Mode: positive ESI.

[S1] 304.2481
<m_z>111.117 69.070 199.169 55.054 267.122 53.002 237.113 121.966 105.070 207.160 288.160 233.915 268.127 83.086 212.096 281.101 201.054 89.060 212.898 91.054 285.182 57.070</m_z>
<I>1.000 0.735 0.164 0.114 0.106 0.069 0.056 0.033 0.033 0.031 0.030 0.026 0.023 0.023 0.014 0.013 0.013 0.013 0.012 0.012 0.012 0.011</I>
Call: Fragments with one fitting formula: 111.117 C8H15+, 69.070 C5H9+, 55.054 C4H7+. RT = 237 s

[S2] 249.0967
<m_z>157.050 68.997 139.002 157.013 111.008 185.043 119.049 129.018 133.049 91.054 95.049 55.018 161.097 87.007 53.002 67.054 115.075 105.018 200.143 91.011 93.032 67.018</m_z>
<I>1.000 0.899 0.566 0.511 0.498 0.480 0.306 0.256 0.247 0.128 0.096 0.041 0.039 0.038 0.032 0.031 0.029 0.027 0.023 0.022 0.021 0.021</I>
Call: Fragments with one fitting formula: 157.050 C7H9O4+, 133.049 C5H9O4+, 129.018 C5H5O4+, 95.049 C6H7O+. RT = 237 s

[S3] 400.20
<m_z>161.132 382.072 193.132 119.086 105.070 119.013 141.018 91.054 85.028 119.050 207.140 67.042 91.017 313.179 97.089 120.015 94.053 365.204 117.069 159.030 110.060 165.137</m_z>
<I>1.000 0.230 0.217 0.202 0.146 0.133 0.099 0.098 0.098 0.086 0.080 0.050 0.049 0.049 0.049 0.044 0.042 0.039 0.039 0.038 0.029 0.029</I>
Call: Fragments with one fitting formula: 141.018 C6H5O4+, 119.086 C9H11+, 105.070 C8H9+, 91.054 C7H7+, 85.028 C4H5O2+. RT = 237 s

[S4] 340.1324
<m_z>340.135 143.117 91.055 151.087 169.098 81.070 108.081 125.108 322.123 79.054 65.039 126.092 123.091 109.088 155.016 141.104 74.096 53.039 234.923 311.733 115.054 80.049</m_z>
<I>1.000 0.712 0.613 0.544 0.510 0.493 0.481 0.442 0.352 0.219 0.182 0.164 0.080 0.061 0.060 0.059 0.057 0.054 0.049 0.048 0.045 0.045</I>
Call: Fragments with one fitting formula: 169.098 C8H13N2O2+, 151.087 C8H11N2O+, 126.092 C7H12NO+, 123.091 C7H11N2+, 115.054 C9H7+, 108.081 C7H10N+, 91.055 C7H7+, 81.070 C6H9+, 80.049 C5H6N+, 79.054 C6H7+, 65.039 C5H5+, 53.039 C4H5+. Often a marker: 91.055 (benzyl or tropylium); isomers are possible. RT = 237 s

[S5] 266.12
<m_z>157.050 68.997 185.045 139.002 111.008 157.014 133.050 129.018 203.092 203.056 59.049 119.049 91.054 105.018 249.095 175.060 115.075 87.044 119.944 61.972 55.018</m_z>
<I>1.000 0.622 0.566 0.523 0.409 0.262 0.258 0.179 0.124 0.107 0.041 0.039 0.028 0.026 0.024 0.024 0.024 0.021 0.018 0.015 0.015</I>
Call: No annotation. RT = 237 s

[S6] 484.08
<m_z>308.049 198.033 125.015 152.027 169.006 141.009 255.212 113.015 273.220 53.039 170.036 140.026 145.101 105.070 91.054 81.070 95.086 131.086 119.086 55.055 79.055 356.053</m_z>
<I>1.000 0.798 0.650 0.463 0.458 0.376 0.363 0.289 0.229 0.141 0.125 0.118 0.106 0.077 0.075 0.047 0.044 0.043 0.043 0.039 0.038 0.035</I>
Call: Fragments with one fitting formula: 145.101 C11H13+, 105.070 C8H9+, 91.054 C7H7+, 53.039 C4H5+. RT = 237 s

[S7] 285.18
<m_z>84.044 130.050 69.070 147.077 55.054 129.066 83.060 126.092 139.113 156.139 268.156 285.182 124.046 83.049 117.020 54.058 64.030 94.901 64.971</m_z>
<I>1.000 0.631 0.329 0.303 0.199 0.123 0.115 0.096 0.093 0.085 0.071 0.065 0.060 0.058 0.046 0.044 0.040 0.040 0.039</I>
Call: Fragments with one fitting formula: 130.050 C5H8NO3+, 129.066 C5H9N2O2+, 126.092 C7H12NO+, 84.044 C4H6NO+, 83.060 C4H7N2+, 83.049 C5H7O+, 69.070 C5H9+, 55.054 C4H7+. Often a marker: 84.044 (glutamate or glutamine fragment); isomers are possible. RT = 238 s

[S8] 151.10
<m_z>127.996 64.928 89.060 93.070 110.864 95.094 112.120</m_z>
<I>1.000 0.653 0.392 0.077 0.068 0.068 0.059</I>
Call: Fragments with one fitting formula: 93.070 C7H9+. RT = 238 s

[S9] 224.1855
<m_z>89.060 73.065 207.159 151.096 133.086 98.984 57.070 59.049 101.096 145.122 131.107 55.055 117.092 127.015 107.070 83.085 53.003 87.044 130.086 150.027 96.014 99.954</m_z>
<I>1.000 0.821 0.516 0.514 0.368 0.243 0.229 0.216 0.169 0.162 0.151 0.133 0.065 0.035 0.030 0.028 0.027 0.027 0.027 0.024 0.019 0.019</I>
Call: Unassigned. RT = 238 s

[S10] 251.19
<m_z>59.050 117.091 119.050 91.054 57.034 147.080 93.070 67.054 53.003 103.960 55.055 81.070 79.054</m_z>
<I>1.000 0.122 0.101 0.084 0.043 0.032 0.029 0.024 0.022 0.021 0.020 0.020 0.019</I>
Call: Fragments with one fitting formula: 59.050 C3H7O+. RT = 239 s

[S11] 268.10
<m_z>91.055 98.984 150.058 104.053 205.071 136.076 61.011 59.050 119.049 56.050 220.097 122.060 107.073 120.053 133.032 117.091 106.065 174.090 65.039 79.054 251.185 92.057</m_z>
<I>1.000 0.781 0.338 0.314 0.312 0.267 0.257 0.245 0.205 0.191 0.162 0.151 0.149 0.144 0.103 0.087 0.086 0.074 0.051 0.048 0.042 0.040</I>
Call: Fragments with one fitting formula: 136.076 C8H10NO+, 122.060 C7H8NO+, 119.049 C8H7O+, 117.091 C6H13O2+, 106.065 C7H8N+, 91.055 C7H7+, 65.039 C5H5+, 59.050 C3H7O+, 56.050 C3H6N+. Often a marker: 136.076 (tyrosine immonium), 91.055 (benzyl or tropylium); isomers are possible. RT = 241 s

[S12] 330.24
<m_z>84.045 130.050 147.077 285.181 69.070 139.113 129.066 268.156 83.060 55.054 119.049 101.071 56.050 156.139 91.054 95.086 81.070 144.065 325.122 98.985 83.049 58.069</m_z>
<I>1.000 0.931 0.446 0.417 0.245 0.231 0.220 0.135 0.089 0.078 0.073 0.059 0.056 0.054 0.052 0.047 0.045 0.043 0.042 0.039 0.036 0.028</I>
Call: Fragments with one fitting formula: 130.050 C5H8NO3+, 129.066 C5H9N2O2+, 119.049 C8H7O+, 101.071 C4H9N2O+, 91.054 C7H7+, 84.045 C4H6NO+, 83.060 C4H7N2+, 69.070 C5H9+, 56.050 C3H6N+, 55.054 C4H7+. Often a marker: 84.045 (glutamate or glutamine fragment); isomers are possible. RT = 241 s

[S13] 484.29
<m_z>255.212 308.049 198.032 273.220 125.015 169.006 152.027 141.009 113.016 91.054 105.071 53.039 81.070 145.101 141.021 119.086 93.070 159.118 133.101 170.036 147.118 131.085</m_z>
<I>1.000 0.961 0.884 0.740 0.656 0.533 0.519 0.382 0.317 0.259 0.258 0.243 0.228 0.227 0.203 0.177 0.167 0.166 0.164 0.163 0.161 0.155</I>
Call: Fragments with one fitting formula: 145.101 C11H13+, 119.086 C9H11+, 93.070 C7H9+, 91.054 C7H7+, 81.070 C6H9+, 53.039 C4H5+. Often a marker: 91.054 (benzyl or tropylium); isomers are possible. RT = 242 s

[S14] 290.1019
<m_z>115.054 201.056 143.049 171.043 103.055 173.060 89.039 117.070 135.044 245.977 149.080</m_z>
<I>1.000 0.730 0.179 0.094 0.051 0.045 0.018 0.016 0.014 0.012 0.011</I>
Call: Fragments with one fitting formula: 115.054 C9H7+, 103.055 C8H7+. RT = 244 s

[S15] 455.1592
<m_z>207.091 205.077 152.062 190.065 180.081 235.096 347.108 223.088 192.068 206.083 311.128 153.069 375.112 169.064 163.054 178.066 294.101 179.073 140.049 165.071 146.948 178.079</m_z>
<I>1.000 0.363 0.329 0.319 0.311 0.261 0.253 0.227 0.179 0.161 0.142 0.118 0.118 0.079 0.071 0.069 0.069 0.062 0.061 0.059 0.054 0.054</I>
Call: Not annotated. RT = 244 s

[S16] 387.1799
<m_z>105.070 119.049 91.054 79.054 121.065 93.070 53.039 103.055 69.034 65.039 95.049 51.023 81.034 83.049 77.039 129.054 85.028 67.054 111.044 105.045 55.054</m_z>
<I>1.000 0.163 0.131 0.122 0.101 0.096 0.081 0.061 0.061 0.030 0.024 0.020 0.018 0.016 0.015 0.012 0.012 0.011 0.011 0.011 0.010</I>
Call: Fragments with one fitting formula: 121.065 C8H9O+, 105.070 C8H9+, 103.055 C8H7+, 93.070 C7H9+, 91.054 C7H7+, 79.054 C6H7+, 69.034 C4H5O+, 53.039 C4H5+. RT = 245 s

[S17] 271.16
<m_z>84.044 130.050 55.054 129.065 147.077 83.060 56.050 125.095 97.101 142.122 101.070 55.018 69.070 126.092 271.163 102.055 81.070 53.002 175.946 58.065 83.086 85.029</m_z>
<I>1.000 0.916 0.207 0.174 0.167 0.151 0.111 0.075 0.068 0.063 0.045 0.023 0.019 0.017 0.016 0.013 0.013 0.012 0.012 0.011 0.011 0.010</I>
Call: Fragments with one fitting formula: 84.044 C4H6NO+, 83.060 C4H7N2+, 56.050 C3H6N+, 55.054 C4H7+. Often a marker: 84.044 (glutamate or glutamine fragment); isomers are possible. RT = 245 s

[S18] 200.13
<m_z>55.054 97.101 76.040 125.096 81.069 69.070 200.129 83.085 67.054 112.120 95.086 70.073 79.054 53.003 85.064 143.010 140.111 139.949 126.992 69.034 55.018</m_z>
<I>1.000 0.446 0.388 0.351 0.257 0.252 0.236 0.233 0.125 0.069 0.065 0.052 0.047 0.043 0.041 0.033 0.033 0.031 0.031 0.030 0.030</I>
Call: Fragments with one fitting formula: 125.096 C8H13O+, 97.101 C7H13+, 95.086 C7H11+, 76.040 C2H6NO2+, 69.070 C5H9+, 67.054 C5H7+, 55.054 C4H7+. RT = 245 s

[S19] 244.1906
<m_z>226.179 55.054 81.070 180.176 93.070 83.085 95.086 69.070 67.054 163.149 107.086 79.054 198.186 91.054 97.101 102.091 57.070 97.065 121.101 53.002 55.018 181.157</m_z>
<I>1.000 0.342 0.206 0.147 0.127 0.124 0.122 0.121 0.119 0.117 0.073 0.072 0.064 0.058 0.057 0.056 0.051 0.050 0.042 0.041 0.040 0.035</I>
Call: Fragments with one fitting formula: 102.091 C5H12NO+, 97.101 C7H13+, 95.086 C7H11+, 83.085 C6H11+, 81.070 C6H9+, 69.070 C5H9+, 67.054 C5H7+, 57.070 C4H9+, 55.054 C4H7+. RT = 245 s

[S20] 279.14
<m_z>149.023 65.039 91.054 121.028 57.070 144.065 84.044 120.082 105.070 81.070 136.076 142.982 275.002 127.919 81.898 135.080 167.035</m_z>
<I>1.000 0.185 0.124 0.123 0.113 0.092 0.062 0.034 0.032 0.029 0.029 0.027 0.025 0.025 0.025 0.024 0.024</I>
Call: Fragments with one fitting formula: 91.054 C7H7+, 65.039 C5H5+, 57.070 C4H9+. RT = 245 s

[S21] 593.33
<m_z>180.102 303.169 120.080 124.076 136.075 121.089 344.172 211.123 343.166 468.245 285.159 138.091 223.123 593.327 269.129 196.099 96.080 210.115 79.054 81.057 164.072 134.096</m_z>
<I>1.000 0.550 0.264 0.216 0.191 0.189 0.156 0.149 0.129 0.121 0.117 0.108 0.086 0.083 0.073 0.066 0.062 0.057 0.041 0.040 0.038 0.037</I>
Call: Fragments with one fitting formula: 138.091 C8H12NO+, 136.075 C8H10NO+, 124.076 C7H10NO+, 120.080 C8H10N+. Often a marker: 136.075 (tyrosine immonium), 120.080 (phenylalanine immonium); isomers are possible. RT = 246 s

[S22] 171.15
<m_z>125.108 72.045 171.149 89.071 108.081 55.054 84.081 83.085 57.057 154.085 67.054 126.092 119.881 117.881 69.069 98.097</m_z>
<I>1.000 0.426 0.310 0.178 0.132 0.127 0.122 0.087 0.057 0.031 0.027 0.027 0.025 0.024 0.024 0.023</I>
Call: Fragments with one fitting formula: 125.108 C7H13N2+, 89.071 C3H9N2O+, 84.081 C5H10N+, 83.085 C6H11+, 72.045 C3H6NO+, 55.054 C4H7+. RT = 247 s

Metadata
MS platform: Q Exactive
Preparation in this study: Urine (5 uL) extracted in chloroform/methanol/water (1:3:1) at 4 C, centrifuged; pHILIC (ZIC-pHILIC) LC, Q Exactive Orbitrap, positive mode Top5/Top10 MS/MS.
Run type: pooled QC
Method: pHILIC, Q Exactive, positive mode MS/MS
Title: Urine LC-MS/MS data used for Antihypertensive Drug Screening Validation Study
